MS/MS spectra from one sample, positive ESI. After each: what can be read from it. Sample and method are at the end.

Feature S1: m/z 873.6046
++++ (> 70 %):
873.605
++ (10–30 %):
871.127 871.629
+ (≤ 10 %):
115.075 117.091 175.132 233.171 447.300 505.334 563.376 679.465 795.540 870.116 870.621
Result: Small ions: 117.091 C6H13O2+, 115.075 C6H11O2+. It comes off at 9.1 min.

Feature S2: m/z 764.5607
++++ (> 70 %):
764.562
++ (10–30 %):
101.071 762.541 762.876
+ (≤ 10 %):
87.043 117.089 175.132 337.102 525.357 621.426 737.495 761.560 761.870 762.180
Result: Ion formula probably C42H79NNaO9+. This ion alone may not settle the call. It comes off at 9.1 min.

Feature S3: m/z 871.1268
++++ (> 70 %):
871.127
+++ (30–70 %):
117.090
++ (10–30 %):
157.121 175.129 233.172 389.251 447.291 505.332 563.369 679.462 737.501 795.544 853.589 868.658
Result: Unknown. It comes off at 9.1 min.

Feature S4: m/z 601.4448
++++ (> 70 %):
317.173 [C19H25O4+] 601.445 [C37H61O6+ precursor]
++ (10–30 %):
318.173
+ (≤ 10 %):
81.030 153.091 319.180 337.103 365.135 399.233 598.314 598.457 598.507 598.908 599.452
Result: Ion formula probably C37H61O6+. This scan alone may not settle the call. It comes off at 9.1 min.

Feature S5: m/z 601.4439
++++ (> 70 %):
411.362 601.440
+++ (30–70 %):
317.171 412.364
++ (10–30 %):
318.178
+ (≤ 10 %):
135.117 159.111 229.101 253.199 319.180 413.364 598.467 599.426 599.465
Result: Ion formula probably C37H61O6+. This scan alone may not settle the call. It comes off at 9.2 min.

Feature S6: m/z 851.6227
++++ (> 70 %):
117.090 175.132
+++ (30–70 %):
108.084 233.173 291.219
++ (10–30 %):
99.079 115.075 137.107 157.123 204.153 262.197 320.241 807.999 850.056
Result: Small ions: 137.107 C8H13N2+. It comes off at 9.2 min.

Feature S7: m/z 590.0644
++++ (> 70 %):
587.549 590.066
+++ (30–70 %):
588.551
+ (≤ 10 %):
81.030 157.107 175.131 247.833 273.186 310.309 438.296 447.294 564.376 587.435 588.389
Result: Reads as inorganic or metal-containing ion. This scan alone may not settle the call. It comes off at 9.2 min.

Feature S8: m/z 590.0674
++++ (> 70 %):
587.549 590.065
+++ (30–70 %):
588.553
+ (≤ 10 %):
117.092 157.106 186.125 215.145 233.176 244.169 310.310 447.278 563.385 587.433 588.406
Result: Reads as inorganic or metal-containing ion. It comes off at 9.2 min.

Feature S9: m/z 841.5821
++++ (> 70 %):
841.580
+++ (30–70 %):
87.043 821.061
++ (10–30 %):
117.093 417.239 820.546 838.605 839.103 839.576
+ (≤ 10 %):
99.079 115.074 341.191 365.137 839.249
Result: Small ions: 87.043 C4H7O2+. It comes off at 9.2 min.

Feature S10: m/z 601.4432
++++ (> 70 %):
601.443 [C37H61O6+ precursor]
+++ (30–70 %):
317.172 [C19H25O4+]
++ (10–30 %):
318.175 411.361 [C29H47O+] 412.365
+ (≤ 10 %):
87.042 117.088 273.184 315.157 [C19H23O4+] 316.161 319.171 319.185 598.461 599.431
Result: Ion formula probably C37H61O6+. This scan alone may not settle the call. It comes off at 9.2 min.

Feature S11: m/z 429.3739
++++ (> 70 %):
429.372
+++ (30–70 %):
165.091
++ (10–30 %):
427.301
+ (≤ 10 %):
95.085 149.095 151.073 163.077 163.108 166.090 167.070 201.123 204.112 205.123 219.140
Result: Ion formula C29H49O2+; adduct and structure open. This scan alone may not settle the call. It comes off at 9.2 min.

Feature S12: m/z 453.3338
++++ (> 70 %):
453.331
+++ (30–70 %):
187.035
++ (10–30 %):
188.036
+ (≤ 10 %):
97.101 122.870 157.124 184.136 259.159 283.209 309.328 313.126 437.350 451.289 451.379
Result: Ion formula probably C30H45O3+. This scan alone may not settle the call. It comes off at 9.2 min.

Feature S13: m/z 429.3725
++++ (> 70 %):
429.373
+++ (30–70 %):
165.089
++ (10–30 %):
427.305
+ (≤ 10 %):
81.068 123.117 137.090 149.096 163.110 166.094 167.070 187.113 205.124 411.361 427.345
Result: Ion formula C29H49O2+; adduct and structure open. It comes off at 9.2 min.

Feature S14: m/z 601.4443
++++ (> 70 %):
317.171 [C19H25O4+] 601.446 [C37H61O6+ precursor]
++ (10–30 %):
318.172 319.186
+ (≤ 10 %):
315.154 317.099 320.195 325.236 331.224 [C21H31O3+] 411.363 412.365 598.451 599.430 599.484
Result: Ion formula probably C37H61O6+. This scan alone may not settle the call. It comes off at 9.2 min.

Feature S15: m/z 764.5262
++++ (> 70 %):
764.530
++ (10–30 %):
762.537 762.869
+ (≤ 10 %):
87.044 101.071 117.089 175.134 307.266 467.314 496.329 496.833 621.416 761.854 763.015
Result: Small ions: 101.071 C4H9N2O+, 87.044 C4H7O2+. It comes off at 9.2 min.

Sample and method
Species: Homo sapiens
Acquired on: maXis
Preparation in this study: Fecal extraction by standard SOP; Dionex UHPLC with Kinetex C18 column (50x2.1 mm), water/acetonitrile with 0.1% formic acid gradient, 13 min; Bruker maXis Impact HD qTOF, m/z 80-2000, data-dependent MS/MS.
Material: feces
Project: Danone fermentation study
